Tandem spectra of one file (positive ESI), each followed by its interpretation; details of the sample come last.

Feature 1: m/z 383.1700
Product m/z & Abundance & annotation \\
57.0704 & 17 & C4H9+ \\
74.0970 & 100 &  \\
75.1003 & 16 &  \\
83.0494 & 15 & C5H7O+ \\
93.0704 & 13 & C7H9+ \\
95.0493 & 15 & C6H7O+ \\
107.0852 & 16 & C8H11+ \\
109.0647 & 15 & C7H9O+ \\
119.0853 & 15 & C9H11+ \\
135.0805 & 13 & C9H11O+ \\
159.0806 & 14 & C11H11O+ \\
161.0961 & 15 & C11H13O+ \\
173.0957 & 21 & C12H13O+ \\
173.1324 & 13 & C13H17+ \\
175.0751 & 13 & C11H11O2+ \\
177.0907 & 14 & C11H13O2+ \\
187.1120 & 13 & C13H15O+ loss of C6H12O7 \\
199.1115 & 13 & C14H15O+ loss of C5H12O7 \\
218.1149 & 17 &  \\
218.1415 & 20 &  \\
255.1372 & 17 &  \\
301.1432 & 18 & C18H21O4+ loss of CH6O4 \\
Annotation: Ion formula probably C19H27O8+. (p = 0.72). It comes off at 5.0 min.

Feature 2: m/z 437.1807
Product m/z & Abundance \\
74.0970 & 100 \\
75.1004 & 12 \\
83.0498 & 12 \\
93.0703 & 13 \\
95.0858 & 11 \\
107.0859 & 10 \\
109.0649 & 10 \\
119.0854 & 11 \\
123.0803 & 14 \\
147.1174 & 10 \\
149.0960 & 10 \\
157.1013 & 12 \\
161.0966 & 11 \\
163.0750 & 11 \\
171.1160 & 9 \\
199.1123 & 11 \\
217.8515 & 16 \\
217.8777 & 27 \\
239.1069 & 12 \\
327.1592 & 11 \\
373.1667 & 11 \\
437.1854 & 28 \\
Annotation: Composition C22H29O9+; not identified further. This scan alone may not settle the call. It comes off at 5.0 min.

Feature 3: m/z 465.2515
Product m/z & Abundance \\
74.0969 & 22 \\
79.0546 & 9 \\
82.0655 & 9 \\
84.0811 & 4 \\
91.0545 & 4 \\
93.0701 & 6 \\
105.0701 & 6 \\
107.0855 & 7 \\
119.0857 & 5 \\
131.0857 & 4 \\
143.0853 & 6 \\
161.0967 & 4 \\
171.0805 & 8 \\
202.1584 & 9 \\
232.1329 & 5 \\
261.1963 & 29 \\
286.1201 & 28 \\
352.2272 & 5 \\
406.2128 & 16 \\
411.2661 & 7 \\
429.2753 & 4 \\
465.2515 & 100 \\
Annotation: Precursor loses HCl to 429.2753. By mass alone: 131.0857 C10H11+, 119.0857 C9H11+, 107.0855 C8H11+, 105.0701 C8H9+, 93.0701 C7H9+, 91.0545 C7H7+, 84.0811 C5H10N+, 82.0655 C5H8N+, 79.0546 C6H7+, 74.0969 C4H12N+. It comes off at 5.1 min.

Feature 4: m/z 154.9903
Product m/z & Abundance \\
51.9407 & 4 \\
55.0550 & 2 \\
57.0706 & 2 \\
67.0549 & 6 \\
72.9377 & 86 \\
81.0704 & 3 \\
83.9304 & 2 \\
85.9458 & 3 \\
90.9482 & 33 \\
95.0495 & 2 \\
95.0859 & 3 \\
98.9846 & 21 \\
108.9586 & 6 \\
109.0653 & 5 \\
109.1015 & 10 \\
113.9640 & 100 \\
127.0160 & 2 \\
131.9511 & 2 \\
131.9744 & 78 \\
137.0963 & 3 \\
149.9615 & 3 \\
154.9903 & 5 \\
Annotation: Likely inorganic or metal-containing ion. (p = 0.80). It comes off at 5.1 min.

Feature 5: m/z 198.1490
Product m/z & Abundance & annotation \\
57.0342 & 11 & C3H5O+ loss of C8H15NO \\
57.0706 & 12 & C4H9+ loss of C7H11NO2 \\
67.0549 & 24 & C5H7+ loss of C6H13NO2 \\
69.0705 & 100 & C5H9+ loss of C6H11NO2 \\
79.0549 & 20 & C6H7+ loss of C5H13NO2 \\
81.0705 & 26 & C6H9+ loss of C5H11NO2 \\
83.0861 & 21 & C6H11+ loss of C5H9NO2 \\
86.0606 & 11 & C4H8NO+ loss of C7H12O \\
93.0704 & 40 & C7H9+ loss of C4H11NO2 \\
95.0860 & 19 & C7H11+ loss of C4H9NO2 \\
97.0653 & 35 & C6H9O+ loss of C5H11NO \\
100.0761 & 18 & C5H10NO+ loss of C6H10O \\
107.0859 & 41 & C8H11+ loss of C3H9NO2 \\
109.1015 & 15 & C8H13+ loss of C3H7NO2 \\
111.0807 & 12 & C7H11O+ loss of C4H9NO \\
111.1172 & 23 & C8H15+ loss of C3H5NO2 \\
114.0918 & 15 & C6H12NO+ loss of C5H8O \\
135.1169 & 94 & C10H15+ loss of CH5NO2 \\
152.1435 & 74 & C10H18N+ loss of CH2O2 \\
153.1275 & 39 & C10H17O+ loss of CH3NO \\
170.1542 & 23 & C10H20NO+ loss of CO \\
198.1490 & 86 & precursor \\
Annotation: Ion formula probably C11H20NO2+. (p = 0.72). It comes off at 5.2 min.

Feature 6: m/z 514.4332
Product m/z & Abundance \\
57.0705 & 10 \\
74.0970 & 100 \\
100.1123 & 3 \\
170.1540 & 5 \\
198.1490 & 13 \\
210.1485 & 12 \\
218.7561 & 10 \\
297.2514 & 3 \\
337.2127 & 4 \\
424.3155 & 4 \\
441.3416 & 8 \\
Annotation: By mass alone: 170.1540 C10H20NO+, 74.0970 C4H12N+. It comes off at 5.2 min.

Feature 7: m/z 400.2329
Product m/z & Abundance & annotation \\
57.0707 & 10 & C4H9+ \\
57.0733 & 2 &  \\
74.0970 & 100 & C4H12N+ \\
81.0701 & 3 &  \\
143.0854 & 2 &  \\
157.1011 & 2 &  \\
165.0890 & 2 &  \\
217.7780 & 12 &  \\
227.1442 & 2 &  \\
229.1222 & 2 &  \\
231.1376 & 2 &  \\
301.1436 & 4 &  \\
303.3242 & 2 &  \\
319.1541 & 4 &  \\
337.1630 & 2 &  \\
347.1469 & 3 &  \\
365.1581 & 3 &  \\
Annotation: Ion formula probably C20H34NO7+. This ion alone may not settle the call. (p = 0.66). It comes off at 5.3 min.

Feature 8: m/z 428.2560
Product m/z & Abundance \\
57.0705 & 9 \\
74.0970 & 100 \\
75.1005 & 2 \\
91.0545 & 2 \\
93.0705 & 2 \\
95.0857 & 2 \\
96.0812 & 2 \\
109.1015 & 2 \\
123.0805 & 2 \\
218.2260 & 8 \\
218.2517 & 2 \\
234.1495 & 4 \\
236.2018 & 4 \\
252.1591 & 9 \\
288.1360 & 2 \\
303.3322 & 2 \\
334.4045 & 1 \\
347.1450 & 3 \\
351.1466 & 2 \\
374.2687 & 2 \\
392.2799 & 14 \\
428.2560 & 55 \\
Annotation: Precursor loses HCl to 392.2799. By mass alone: 74.0970 C4H12N+. It comes off at 5.4 min.

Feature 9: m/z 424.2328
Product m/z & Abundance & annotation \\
57.0705 & 10 & C4H9+ \\
74.0970 & 100 & C4H12N+ \\
81.0704 & 1 &  \\
87.0396 & 1 &  \\
105.0700 & 1 &  \\
107.0859 & 1 &  \\
157.1010 & 1 &  \\
250.2883 & 1 &  \\
260.7479 & 1 &  \\
271.1673 & 1 &  \\
288.2002 & 1 &  \\
299.1263 & 1 &  \\
299.1638 & 1 &  \\
317.1747 & 1 &  \\
363.1418 & 1 &  \\
391.1786 & 1 &  \\
Annotation: Ion formula probably C22H34NO7+. This ion alone may not settle the call. (p = 0.70). It comes off at 5.4 min.

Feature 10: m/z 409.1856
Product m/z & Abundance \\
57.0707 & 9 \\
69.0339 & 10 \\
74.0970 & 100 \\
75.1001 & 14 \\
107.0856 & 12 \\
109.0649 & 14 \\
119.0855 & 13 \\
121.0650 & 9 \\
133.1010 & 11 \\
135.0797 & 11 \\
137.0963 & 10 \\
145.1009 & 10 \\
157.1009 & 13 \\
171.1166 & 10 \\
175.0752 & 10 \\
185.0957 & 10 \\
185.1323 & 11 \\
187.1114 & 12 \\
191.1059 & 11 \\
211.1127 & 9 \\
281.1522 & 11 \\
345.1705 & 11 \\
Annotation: Ion formula probably C21H29O8+. It comes off at 5.4 min.

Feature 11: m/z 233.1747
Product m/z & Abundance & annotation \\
57.0342 & 100 & C3H5O+ loss of C9H20O3 \\
59.0498 & 36 & C3H7O+ loss of C9H18O3 \\
69.0702 & 9 & C5H9+ loss of C7H16O4 \\
81.0700 & 10 & C6H9+ loss of C6H16O4 \\
105.0699 & 14 & C8H9+ loss of C4H16O4 \\
107.0858 & 11 & C8H11+ loss of C4H14O4 \\
119.0854 & 12 & C9H11+ loss of C3H14O4 \\
131.0853 & 15 & C10H11+ loss of C2H14O4 \\
133.1011 & 11 & C10H13+ loss of C2H12O4 \\
145.1010 & 29 & C11H13+ loss of CH12O4 \\
159.0800 & 11 &  \\
159.1169 & 26 &  \\
161.0957 & 9 &  \\
163.1117 & 9 & C11H15O+ loss of CH10O3 \\
173.0963 & 22 &  \\
173.1317 & 18 &  \\
187.1114 & 39 &  \\
187.1470 & 15 &  \\
190.0976 & 51 &  \\
191.1061 & 12 &  \\
205.1215 & 10 &  \\
215.1068 & 13 &  \\
Annotation: Ion formula probably C12H25O4+. (p = 0.82). It comes off at 5.4 min.

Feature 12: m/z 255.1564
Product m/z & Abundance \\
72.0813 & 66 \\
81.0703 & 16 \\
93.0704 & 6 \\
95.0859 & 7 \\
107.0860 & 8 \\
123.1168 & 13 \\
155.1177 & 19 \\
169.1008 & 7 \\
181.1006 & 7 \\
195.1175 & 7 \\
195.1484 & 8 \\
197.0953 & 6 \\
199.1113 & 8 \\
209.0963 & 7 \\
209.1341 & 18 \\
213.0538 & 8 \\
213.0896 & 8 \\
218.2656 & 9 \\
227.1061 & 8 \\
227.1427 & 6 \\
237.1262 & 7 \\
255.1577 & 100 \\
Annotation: Ion formula probably C12H24NaO4+. This ion alone may not settle the call. It comes off at 5.4 min.

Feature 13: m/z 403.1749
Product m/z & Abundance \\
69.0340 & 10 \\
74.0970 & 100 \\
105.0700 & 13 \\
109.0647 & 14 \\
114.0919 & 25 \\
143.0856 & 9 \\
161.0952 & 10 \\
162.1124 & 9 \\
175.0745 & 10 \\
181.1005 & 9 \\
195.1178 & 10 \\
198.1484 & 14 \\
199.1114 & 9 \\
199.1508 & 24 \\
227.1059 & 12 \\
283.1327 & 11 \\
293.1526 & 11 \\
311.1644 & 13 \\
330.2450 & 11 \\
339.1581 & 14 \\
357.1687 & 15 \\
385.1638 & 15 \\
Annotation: By mass alone: 162.1124 C7H16NO3+, 143.0856 C11H11+, 114.0919 C6H12NO+, 109.0647 C7H9O+, 105.0700 C8H9+, 74.0970 C4H12N+, 69.0340 C4H5O+. It comes off at 5.4 min.

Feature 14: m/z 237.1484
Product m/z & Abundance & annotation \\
93.0703 & 12 & C7H9+ loss of C7H12O3 \\
99.0444 & 11 & C5H7O2+ loss of C9H14O \\
105.0703 & 13 & C8H9+ loss of C6H12O3 \\
107.0858 & 13 & C8H11+ loss of C6H10O3 \\
109.0651 & 16 & C7H9O+ loss of C7H12O2 \\
119.0858 & 17 & C9H11+ loss of C5H10O3 \\
121.0653 & 16 & C8H9O+ loss of C6H12O2 \\
121.1014 & 13 & C9H13+ loss of C5H8O3 \\
131.0857 & 11 & C10H11+ loss of C4H10O3 \\
135.0803 & 18 & C9H11O+ loss of C5H10O2 \\
137.0598 & 17 & C8H9O2+ loss of C6H12O \\
145.1012 & 14 & C11H13+ loss of C3H8O3 \\
149.0961 & 14 & C10H13O+ loss of C4H8O2 \\
159.1170 & 46 & C12H15+ loss of C2H6O3 \\
163.0756 & 22 & C10H11O2+ loss of C4H10O \\
173.1324 & 12 & C13H17+ loss of CH2O2 + H2O \\
177.0910 & 12 & C11H13O2+ loss of C3H8O \\
177.1268 & 21 & C12H17O+ loss of C2H4O2 \\
181.0857 & 31 & C10H13O3+ loss of C4H8 \\
191.1066 & 17 & C12H15O2+ loss of C2H6O \\
219.1386 & 18 & C14H19O2+ loss of H2O \\
237.1484 & 100 & precursor \\
Annotation: C14H21O3+; most likely C14H20O3 as [M+H]+. No structure assigned. (p = 0.88). It comes off at 5.4 min.

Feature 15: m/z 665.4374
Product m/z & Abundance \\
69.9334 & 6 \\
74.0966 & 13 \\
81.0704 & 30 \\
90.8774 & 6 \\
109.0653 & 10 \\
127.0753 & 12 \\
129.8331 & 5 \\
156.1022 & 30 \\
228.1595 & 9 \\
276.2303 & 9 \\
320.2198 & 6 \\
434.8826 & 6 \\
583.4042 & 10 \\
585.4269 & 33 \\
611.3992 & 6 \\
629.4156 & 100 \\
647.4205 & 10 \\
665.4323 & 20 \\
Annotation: Ranked ion formulas (unconfirmed): C36H61N2O9+ (score 0.42, explains 71%). By mass alone: 156.1022 C8H14NO2+, 127.0753 C7H11O2+, 109.0653 C7H9O+, 81.0704 C6H9+, 74.0966 C4H12N+. It comes off at 5.5 min.

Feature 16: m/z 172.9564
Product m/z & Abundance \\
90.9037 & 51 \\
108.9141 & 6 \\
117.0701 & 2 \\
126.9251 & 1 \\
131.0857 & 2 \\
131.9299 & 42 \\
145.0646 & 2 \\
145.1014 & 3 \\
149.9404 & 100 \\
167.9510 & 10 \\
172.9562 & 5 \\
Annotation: Likely inorganic or metal-containing ion. (p = 0.80). It comes off at 5.5 min.

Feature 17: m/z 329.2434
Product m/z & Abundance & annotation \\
71.0862 & 6 & C5H11+ \\
74.0970 & 5 & C4H12N+ \\
85.0651 & 4 & C5H9O+ \\
88.1125 & 13 & C5H14N+ \\
96.0811 & 4 & C6H10N+ \\
114.0916 & 100 & C6H12NO+ \\
157.1016 & 5 & C12H13+ loss of C5H20N2O4 \\
170.1539 & 54 & C10H20NO+ loss of C7H13NO3 \\
171.1172 & 4 &  \\
195.1171 & 6 &  \\
197.1651 & 4 & C11H21N2O+ loss of C6H12O3 \\
198.1488 & 73 & C11H20NO2+ loss of C6H13NO2 \\
209.1325 & 5 &  \\
214.1436 & 7 & C11H20NO3+ loss of C6H13NO \\
229.1044 & 8 &  \\
241.1222 & 4 &  \\
242.1388 & 4 & C12H20NO4+ loss of C5H13N \\
255.1372 & 4 &  \\
269.1524 & 4 &  \\
283.1695 & 5 &  \\
311.1645 & 4 &  \\
329.2446 & 7 & precursor \\
Annotation: C17H33N2O4+; most likely C17H32N2O4 as [M+H]+. No structure assigned. (p = 0.81). It comes off at 5.5 min.

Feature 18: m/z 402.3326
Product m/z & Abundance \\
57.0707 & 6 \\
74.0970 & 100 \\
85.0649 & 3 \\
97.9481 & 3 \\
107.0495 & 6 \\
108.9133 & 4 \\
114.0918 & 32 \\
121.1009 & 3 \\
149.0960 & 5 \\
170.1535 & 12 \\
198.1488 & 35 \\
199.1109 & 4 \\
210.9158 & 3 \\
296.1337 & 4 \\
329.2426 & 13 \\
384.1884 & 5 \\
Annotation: Ranked ion formulas (unconfirmed): C21H44N3O4+ (score 0.16, explains 59%). By mass alone: 149.0960 C10H13O+, 114.0918 C6H12NO+, 107.0495 C7H7O+, 74.0970 C4H12N+. It comes off at 5.5 min.

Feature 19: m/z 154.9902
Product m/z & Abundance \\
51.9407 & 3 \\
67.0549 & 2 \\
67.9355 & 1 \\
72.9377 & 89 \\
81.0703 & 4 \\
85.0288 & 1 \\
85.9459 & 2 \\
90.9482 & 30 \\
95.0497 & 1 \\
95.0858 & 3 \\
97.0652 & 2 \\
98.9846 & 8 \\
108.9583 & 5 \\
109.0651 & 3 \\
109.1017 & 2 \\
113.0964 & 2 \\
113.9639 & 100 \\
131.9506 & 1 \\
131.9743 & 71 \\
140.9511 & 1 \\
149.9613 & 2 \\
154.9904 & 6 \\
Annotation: Likely inorganic or metal-containing ion. (p = 0.80). It comes off at 5.5 min.

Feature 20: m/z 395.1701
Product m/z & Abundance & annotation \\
74.0970 & 100 &  \\
75.1002 & 14 &  \\
93.0705 & 12 & C7H9+ \\
107.0858 & 18 & C8H11+ \\
119.0859 & 14 & C9H11+ \\
133.1012 & 14 & C10H13+ \\
135.0803 & 12 & C9H11O+ \\
143.0859 & 14 & C11H11+ \\
145.1006 & 14 & C11H13+ \\
159.1168 & 15 & C12H15+ \\
161.0960 & 16 & C11H13O+ \\
171.1165 & 13 & C13H15+ \\
175.1114 & 14 & C12H15O+ \\
203.1067 & 20 & C13H15O2+ loss of C7H12O6 \\
211.1120 & 13 & C15H15O+ loss of C5H12O7 \\
243.1357 & 14 &  \\
267.1367 & 15 &  \\
285.1486 & 19 & C18H21O3+ loss of C2H6O5 \\
313.1425 & 21 &  \\
331.1520 & 21 &  \\
359.1476 & 14 &  \\
377.1575 & 18 &  \\
Annotation: C20H27O8+; most likely C20H26O8 as [M+H]+. No structure assigned. (p = 0.88). It comes off at 5.5 min.

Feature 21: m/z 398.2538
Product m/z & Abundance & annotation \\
57.0705 & 11 & C4H9+ \\
59.0499 & 4 & C3H7O+ \\
74.0971 & 100 & C4H12N+ \\
83.0493 & 1 &  \\
105.0705 & 2 &  \\
135.0806 & 2 &  \\
145.1005 & 2 &  \\
159.0821 & 2 &  \\
199.1494 & 2 &  \\
207.1174 & 2 &  \\
217.8037 & 11 &  \\
231.1369 & 3 &  \\
271.1325 & 3 &  \\
303.3225 & 3 &  \\
317.1371 & 3 &  \\
317.1752 & 2 &  \\
335.1453 & 3 &  \\
345.1327 & 2 &  \\
363.1425 & 2 &  \\
Annotation: Ion formula probably C21H36NO6+. (p = 0.58). It comes off at 5.6 min.

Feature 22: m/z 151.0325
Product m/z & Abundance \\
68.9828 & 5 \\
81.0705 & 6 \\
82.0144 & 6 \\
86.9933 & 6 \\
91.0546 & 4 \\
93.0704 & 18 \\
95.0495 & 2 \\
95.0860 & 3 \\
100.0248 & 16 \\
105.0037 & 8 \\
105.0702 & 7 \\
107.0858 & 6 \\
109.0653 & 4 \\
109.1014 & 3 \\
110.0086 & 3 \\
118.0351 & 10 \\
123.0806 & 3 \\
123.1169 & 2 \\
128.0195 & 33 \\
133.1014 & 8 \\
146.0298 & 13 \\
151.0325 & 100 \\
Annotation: Ion formula probably C7H7N2S+. The call may need more than this one scan. It comes off at 5.6 min.

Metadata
Source given for the study: environmental samples
Instrument: Q Exactive
Material: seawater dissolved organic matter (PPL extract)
Method: LC-MS/MS positive mode, Q Exactive
Setting: shipboard incubation experiment
Project: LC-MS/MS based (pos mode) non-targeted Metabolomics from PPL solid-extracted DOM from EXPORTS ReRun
Tags: dom, EXPORTS, Marine Metabolomics
